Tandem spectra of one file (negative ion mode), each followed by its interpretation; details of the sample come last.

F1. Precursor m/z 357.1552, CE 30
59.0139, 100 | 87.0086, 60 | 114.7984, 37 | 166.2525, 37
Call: Ion formula C17H25O8-; adduct and structure open. Confidence 0.97. The spectrum may be mixed. tR 1718 s.
Fragment ions: m/z 87.0086 C3H3O3- | m/z 59.0139 C2H3O2-

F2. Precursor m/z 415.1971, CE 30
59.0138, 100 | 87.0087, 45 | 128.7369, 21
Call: Ion formula C20H31O9-; adduct and structure open. A better scan would help confirm this. Confidence 0.94. The spectrum may be mixed. tR 1718 s.
Fragment ions: m/z 87.0087 C3H3O3- | m/z 59.0138 C2H3O2-

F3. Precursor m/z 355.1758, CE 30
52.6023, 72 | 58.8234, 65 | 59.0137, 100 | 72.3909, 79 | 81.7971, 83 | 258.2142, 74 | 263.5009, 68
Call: Ion formula C18H27O7-; adduct and structure open. This ion alone may not settle the call. Much of the strong signal is not assigned to this ion. The spectrum may be mixed. tR 1718 s.

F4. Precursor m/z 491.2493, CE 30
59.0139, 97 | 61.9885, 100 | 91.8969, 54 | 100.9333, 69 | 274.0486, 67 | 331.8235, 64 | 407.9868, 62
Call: Tentative composition C23H39O11-. This ion alone may not settle the call. Much of the strong signal is not assigned to this ion. The spectrum may be mixed. tR 1718 s.

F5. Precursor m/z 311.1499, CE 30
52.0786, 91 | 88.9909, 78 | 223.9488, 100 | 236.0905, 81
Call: Tentative composition C16H23O6-. This ion alone may not settle the call. Much of the strong signal is not assigned to this ion. The spectrum may be mixed. tR 1718 s.

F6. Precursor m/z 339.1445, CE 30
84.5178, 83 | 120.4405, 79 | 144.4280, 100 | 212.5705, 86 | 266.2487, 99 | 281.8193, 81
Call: Tentative composition C17H23O7-. This ion alone may not settle the call. Much of the strong signal is not assigned to this ion. The spectrum may be mixed. tR 1718 s.

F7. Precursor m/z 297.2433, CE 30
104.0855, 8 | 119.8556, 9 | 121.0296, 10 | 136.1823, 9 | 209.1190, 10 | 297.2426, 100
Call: Tentative composition C18H33O3-. The spectrum may be mixed. tR 1719 s.

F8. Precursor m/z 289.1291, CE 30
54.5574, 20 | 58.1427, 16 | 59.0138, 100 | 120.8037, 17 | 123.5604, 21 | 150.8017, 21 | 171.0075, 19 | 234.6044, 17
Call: Ion formula C13H21O7-; adduct and structure open. A better scan would help confirm this. Much of the strong signal is not assigned to this ion. tR 1719 s.

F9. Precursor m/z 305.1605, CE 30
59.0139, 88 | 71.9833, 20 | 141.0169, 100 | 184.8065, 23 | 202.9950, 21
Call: Ion formula C14H25O7-; adduct and structure open. This ion alone may not settle the call. Much of the strong signal is not assigned to this ion. tR 1719 s.

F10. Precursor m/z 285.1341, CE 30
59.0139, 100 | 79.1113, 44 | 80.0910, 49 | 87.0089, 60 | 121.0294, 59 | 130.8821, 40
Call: Tentative composition C14H21O6-. Confidence 0.69. The spectrum may be mixed. tR 1719 s.
Fragment ions: m/z 121.0294 C7H5O2- | m/z 87.0089 C3H3O3- | m/z 59.0139 C2H3O2-

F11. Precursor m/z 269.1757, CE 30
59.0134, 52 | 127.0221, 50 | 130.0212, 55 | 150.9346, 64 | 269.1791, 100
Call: Tentative composition C15H25O4-. A better scan would help confirm this. The spectrum may be mixed. tR 1719 s.

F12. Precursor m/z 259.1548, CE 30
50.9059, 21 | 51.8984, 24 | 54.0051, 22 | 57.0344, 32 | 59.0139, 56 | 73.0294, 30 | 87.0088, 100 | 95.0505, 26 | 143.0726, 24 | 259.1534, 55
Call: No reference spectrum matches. Candidate ion formulas, none certain: C13H23O5- (64% of fragment height). Assuming C13H23O5-: assigned ions: 95.0505 C6H7O-, 87.0088 C3H3O3-, 73.0294 C3H5O2-, 59.0139 C2H3O2-, 57.0344 C3H5O-. The spectrum may be mixed. tR 1720 s.

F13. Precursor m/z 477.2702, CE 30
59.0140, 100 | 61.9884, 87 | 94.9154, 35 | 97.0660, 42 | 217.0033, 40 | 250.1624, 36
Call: Tentative composition C23H41O10-. This ion alone may not settle the call. Much of the strong signal is not assigned to this ion. The spectrum may be mixed. tR 1720 s.

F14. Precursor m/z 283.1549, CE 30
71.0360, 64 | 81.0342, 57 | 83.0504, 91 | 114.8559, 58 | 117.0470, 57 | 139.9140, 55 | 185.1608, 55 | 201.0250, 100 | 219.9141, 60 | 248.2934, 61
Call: Tentative composition C15H23O5-. A better scan would help confirm this. The spectrum may be mixed. tR 1720 s.

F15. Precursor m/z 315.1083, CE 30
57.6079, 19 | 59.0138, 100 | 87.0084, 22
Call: Tentative composition C14H19O8-. Confidence 0.62. The spectrum may be mixed. tR 1720 s.
Fragment ions: m/z 87.0084 C3H3O3- | m/z 59.0138 C2H3O2-

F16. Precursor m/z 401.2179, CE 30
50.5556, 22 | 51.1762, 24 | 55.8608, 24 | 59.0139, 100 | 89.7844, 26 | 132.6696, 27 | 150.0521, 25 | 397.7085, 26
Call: Tentative composition C20H33O8-. Much of the strong signal is not assigned to this ion. The spectrum may be mixed. tR 1721 s.

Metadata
Species: Caenorhabditis elegans
MS platform: Thermo Orbitrap ID-X Tribrid
Medium: NGM plates with OP50, 51 mM NaCl
Method: negative mode lipidomics, C18
Material: whole worms (day 1 adults)
Genotype: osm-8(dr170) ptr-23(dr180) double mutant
Time: day 1 adult
Sample metadata: sample source: C.Elegans tissue
Title: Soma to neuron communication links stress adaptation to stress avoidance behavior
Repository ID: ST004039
